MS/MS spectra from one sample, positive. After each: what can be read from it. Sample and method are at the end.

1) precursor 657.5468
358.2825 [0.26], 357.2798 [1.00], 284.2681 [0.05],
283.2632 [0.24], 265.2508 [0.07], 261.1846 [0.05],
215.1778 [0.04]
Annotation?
Ion C42H73O5+, likely [M+H]+ of C42H72O5; structure open. Observed at 8.3 min.

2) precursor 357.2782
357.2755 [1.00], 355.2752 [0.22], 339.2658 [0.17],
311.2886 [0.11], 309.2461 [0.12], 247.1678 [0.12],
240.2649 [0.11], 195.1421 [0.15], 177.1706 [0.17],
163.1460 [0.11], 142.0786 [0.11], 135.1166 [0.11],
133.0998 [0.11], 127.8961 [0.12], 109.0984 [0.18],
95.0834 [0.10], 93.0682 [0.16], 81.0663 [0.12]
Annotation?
Ion formula C24H37O2+; adduct and structure open. Possibly formed in the source. Observed at 8.3 min.

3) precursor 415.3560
415.3585 [0.07] C28H47O2+ precursor, 237.1082 [0.08], 237.0508 [0.07],
219.1389 [0.09], 192.1085 [0.10], 187.1066 [0.09],
177.0897 [0.18] C11H13O2+, 165.0933 [0.13], 159.0719 [0.10],
152.0726 [0.12], 151.0742 [1.00] C9H11O2+, 149.0229 [0.21],
137.0438 [0.09], 135.0776 [0.07], 109.0981 [0.07],
97.0884 [0.06], 85.0991 [0.07], 76.0374 [0.13]
Which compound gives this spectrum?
Tentative composition C28H47O2+. Observed at 8.4 min.
Chance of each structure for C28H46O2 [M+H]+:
  CC(=CCCC1(C)CCc2cc(O)c(C)c(C)c2O1)CCCC(C)CCCC(C)C: 0.20
  CC(=CCCC1(C)CCc2c(C)c(O)cc(C)c2O1)CCCC(C)CCCC(C)C: 0.07
  CC(=CCCC(C)CCCC1(C)CCc2cc(O)c(C)c(C)c2O1)CCCC(C)C: 0.07
  CC(C)=CCCC(C)CCCC(C)CCCC1(C)CCc2cc(O)c(C)c(C)c2O1: 0.06
  other: 0.60

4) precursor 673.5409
375.2888 [0.07] C24H39O3+, 359.2857 [0.07], 358.2810 [0.25],
357.2773 [1.00] C24H37O2+, 356.2946 [0.10], 356.2672 [0.14],
355.2613 [0.40] C24H35O2+, 339.2684 [0.19], 337.2536 [0.09],
309.2564 [0.09] C23H33+, 281.2478 [0.08], 279.2319 [0.07],
263.2349 [0.18] C18H31O+, 245.2265 [0.09], 215.1778 [0.14] C16H23+,
149.1290 [0.07], 147.1145 [0.08], 135.1170 [0.06]
Annotation?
Ion C42H73O6+, likely [M+H]+ of C42H72O6; structure open. Observed at 8.2 min.

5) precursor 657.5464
358.2817 [0.27], 357.2781 [1.00] C24H37O2+, 339.2698 [0.04],
283.2629 [0.18] C18H35O2+, 265.2499 [0.08] C18H33O+, 261.1860 [0.05],
243.2117 [0.05], 215.1799 [0.05], 201.1615 [0.10] C15H21+,
187.1463 [0.05] C14H19+, 161.1312 [0.04] C12H17+, 149.1310 [0.06] C11H17+,
135.1163 [0.07] C10H15+, 133.1019 [0.05], 121.1001 [0.09] C9H13+,
119.0852 [0.05] C9H11+, 109.0994 [0.10] C8H13+, 95.0849 [0.06] C7H11+
Annotation?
Ion C42H73O5+, likely [M+H]+ of C42H72O5; structure open. Likely class: Steroids and steroid derivatives. Observed at 8.3 min.
Chance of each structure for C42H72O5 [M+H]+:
  CCCCCCCCC=CCCCCCCCC(=O)OC1CCC2(C)C(CCC3C2CC(O)C2(C)C(C(C)CCC(=O)O)CCC32)C1: 0.30
  CCCCCCCCC=CCCCCCCCC(=O)OC1CCC2(C)C(C1)CC(O)C1C2CCC2(C)C(C(C)CCC(=O)O)CCC12 (in silico): 0.07
  other: 0.63

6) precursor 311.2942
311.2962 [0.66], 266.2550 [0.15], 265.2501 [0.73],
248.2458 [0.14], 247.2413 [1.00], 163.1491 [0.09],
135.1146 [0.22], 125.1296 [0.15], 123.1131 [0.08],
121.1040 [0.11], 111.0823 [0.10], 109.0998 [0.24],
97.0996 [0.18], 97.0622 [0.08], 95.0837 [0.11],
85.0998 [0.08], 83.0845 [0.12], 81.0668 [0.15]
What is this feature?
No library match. Ranked ion formulas (unconfirmed): C20H39O2+ 0.66. The first would be C20H38O2 as [M+H]+. If C20H39O2+: main product ions: 265.2501 C18H33O+, 247.2413 C18H31+, 109.0998 C8H13+, 97.0996 C7H13+, 85.0998 C6H13+, 83.0845 C6H11+. Mass differences fit C2H6O to 265.2501. Observed at 8.3 min.

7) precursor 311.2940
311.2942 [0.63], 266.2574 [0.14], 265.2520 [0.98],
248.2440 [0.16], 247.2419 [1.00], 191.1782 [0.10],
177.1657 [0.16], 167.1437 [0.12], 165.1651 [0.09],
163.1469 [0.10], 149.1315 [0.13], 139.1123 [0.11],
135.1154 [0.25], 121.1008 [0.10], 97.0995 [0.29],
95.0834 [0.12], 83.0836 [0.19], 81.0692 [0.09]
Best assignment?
Ion formula C20H39O2+; adduct and structure open. A better scan would help confirm this. Observed at 8.4 min.

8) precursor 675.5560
673.4994 [0.06], 539.5272 [0.11], 538.5191 [0.40],
359.2936 [0.06] C24H39O2+, 358.2790 [0.18], 357.2784 [1.00] C24H37O2+,
284.2706 [0.04], 283.2641 [0.20], 265.2526 [0.09],
195.1331 [0.04], 175.1482 [0.05], 149.1305 [0.05] C11H17+,
135.1153 [0.08] C10H15+, 133.1007 [0.05] C10H13+, 95.0842 [0.05] C7H11+
Identity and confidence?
Ion C42H75O6+, likely [M+H]+ of C42H74O6; structure open. Observed at 8.1 min.
Chance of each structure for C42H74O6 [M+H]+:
  CCCCCCC(O)CCCCCCCCCCC(=O)OC1CCC2(C)C(C1)CC(O)C1C2CCC2(C)C(C(C)CCC(=O)O)CCC12 (in silico): 0.16
  CCCCCCCCCCCCCCCCCC(=O)OC1CCC2(C)C(C1)CC(O)C1C2CC(O)C2(C)C(C(C)CCC(=O)O)CCC12: 0.05
  CCCCCCC(O)CCCCCCCCCCC(=O)OC1CCC2(C)C(CCC3C2CC(O)C2(C)C(C(C)CCC(=O)O)CCC32)C1 (in silico): 0.03
  other: 0.76

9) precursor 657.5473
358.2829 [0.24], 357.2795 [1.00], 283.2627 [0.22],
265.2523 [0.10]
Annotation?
Ion C42H73O5+, likely [M+H]+ of C42H72O5; structure open. Observed at 8.3 min.

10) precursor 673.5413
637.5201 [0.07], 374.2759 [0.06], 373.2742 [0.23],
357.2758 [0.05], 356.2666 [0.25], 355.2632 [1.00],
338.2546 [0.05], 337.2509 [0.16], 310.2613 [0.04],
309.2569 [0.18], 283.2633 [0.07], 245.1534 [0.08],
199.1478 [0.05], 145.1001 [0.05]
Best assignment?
Ion formula C42H73O6+; adduct and structure open. A better scan would help confirm this. Observed at 8.2 min.

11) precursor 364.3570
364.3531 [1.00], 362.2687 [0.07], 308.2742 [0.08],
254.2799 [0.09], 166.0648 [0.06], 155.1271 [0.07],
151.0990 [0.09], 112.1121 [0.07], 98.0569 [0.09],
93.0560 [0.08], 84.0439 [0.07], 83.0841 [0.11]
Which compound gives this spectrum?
Tentative composition C24H46NO+. Observed at 8.2 min.

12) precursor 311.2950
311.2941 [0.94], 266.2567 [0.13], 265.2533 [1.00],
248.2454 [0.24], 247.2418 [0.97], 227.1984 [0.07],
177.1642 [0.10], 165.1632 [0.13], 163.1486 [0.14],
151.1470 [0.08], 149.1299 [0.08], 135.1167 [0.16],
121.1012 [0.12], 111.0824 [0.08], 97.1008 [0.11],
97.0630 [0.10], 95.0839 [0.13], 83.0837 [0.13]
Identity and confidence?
Ion formula C20H39O2+; adduct and structure open. A better scan would help confirm this. Observed at 8.4 min.

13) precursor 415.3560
415.3533 [0.13] C28H47O2+ precursor, 219.1304 [0.09], 205.1216 [0.09] C13H17O2+,
191.1059 [0.25] C12H15O2+, 177.0857 [0.24], 176.0862 [0.06],
165.0911 [0.04], 152.0827 [0.08], 151.0745 [1.00] C9H11O2+,
149.0979 [0.04], 149.0197 [0.12], 135.0783 [0.07],
123.0775 [0.09], 95.0861 [0.06]
Best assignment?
Tentative composition C28H47O2+. A better scan would help confirm this. Observed at 8.4 min.
Chance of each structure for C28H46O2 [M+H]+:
  CC(=CCCC(C)CCCC1(C)CCc2cc(O)c(C)c(C)c2O1)CCCC(C)C: 0.07
  CC(C)=CCCC(C)CCCC(C)CCCC1(C)CCc2cc(O)c(C)c(C)c2O1: 0.06
  CC(=CCCC1(C)CCc2cc(O)c(C)c(C)c2O1)CCCC(C)CCCC(C)C: 0.06
  dehydro-gamma-tocopherol, Cc1c(O)cc2c(c1C)OC(C)(CCCC(C)CCCC(C)CCCC(C)C)C=C2: 0.05
  CC(=CCCC(C)CCCC1(C)CCc2c(C)c(O)cc(C)c2O1)CCCC(C)C: 0.05
  other: 0.71

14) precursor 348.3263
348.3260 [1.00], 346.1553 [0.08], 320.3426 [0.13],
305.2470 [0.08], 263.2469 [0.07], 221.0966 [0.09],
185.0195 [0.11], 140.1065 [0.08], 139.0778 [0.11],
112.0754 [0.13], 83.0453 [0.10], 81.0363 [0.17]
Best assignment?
Tentative composition C23H42NO+. A better scan would help confirm this. Observed at 8.1 min.

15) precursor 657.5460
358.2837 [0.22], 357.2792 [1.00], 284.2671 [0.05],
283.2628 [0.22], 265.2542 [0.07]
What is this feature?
Ion formula C42H73O5+; adduct and structure open. A better scan would help confirm this. Observed at 8.3 min.

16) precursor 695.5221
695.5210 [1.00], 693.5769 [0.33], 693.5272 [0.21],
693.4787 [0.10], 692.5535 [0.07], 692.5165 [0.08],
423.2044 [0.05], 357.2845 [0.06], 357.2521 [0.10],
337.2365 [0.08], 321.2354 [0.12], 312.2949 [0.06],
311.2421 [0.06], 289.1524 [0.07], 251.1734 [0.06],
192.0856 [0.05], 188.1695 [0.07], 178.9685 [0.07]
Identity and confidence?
Tentative composition C42H72NaO6+. Another ion of the same compound would help confirm this. Observed at 8.2 min.

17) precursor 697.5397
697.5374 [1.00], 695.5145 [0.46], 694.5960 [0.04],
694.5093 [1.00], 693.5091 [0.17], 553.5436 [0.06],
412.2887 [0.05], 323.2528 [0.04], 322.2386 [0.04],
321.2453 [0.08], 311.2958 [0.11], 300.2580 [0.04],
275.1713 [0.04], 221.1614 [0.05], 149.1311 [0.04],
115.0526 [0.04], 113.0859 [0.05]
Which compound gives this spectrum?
Tentative composition C42H74NaO6+. Another ion of the same compound would help confirm this. Observed at 8.3 min.

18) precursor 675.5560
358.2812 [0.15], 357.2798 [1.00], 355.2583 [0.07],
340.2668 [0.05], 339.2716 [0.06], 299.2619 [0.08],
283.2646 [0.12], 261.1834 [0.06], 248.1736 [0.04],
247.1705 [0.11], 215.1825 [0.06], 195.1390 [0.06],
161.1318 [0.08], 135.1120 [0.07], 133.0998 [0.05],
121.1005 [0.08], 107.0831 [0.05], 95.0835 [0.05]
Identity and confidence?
Ion formula C42H75O6+; adduct and structure open. A better scan would help confirm this. Observed at 8.4 min.

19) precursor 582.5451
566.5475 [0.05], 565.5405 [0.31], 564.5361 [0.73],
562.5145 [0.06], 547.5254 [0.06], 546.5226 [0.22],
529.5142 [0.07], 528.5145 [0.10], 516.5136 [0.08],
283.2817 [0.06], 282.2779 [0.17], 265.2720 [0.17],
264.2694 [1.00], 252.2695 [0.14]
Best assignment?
Ion formula C36H72NO4+; adduct and structure open. A better scan would help confirm this. Observed at 8.4 min.

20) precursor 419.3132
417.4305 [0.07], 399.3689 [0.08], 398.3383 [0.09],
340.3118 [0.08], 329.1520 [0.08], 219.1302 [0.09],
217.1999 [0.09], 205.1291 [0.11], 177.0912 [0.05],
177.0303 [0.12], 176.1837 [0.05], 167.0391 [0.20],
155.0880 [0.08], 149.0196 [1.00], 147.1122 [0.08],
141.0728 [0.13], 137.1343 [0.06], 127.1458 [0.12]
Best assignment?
Ion formula C26H43O4+; adduct and structure open. A better scan would help confirm this. Some main peaks are unassigned, so the spectrum may be mixed. Observed at 8.3 min.

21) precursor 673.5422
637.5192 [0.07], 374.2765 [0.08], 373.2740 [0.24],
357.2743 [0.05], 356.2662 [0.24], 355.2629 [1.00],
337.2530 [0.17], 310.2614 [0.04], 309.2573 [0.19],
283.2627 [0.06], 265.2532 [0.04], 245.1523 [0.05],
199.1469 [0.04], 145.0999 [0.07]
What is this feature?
Ion formula C42H73O6+; adduct and structure open. A better scan would help confirm this. Observed at 8.3 min.

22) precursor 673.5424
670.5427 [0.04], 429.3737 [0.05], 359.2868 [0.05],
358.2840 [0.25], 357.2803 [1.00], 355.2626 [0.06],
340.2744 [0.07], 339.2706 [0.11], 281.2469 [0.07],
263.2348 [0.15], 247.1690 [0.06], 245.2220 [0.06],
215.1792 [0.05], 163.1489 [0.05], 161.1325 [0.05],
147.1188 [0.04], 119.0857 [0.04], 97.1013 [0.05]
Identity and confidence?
Ion formula C42H73O6+; adduct and structure open. A better scan would help confirm this. Observed at 8.2 min.

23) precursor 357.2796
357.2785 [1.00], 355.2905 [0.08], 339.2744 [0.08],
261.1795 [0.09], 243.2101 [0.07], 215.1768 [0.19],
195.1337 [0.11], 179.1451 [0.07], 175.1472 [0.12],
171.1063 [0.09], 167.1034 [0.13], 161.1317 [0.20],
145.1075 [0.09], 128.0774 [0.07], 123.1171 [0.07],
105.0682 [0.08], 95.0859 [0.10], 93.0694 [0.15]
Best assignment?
Tentative composition C24H37O2+. A better scan would help confirm this. Observed at 8.3 min.

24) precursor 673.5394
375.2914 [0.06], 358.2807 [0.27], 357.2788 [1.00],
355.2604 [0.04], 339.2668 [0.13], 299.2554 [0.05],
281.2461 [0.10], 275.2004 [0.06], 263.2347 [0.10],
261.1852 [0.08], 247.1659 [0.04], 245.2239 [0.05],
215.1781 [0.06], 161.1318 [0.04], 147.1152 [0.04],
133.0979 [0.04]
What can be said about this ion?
Ion formula C42H73O6+; adduct and structure open. Observed at 8.2 min.

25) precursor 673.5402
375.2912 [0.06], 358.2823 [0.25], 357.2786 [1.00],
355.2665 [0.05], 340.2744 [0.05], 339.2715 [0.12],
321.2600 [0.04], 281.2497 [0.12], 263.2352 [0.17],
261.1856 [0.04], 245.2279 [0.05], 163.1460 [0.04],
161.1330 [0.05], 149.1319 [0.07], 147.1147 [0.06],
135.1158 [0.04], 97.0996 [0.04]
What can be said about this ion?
Tentative composition C42H73O6+. A better scan would help confirm this. Observed at 8.2 min.

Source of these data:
Organism: Homo sapiens
Acquired on: maXis
Extract: methanol-water (1:1)
Clinical group: liver cirrhosis
Material: feces
Method: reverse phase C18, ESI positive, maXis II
Project: twin study
MassIVE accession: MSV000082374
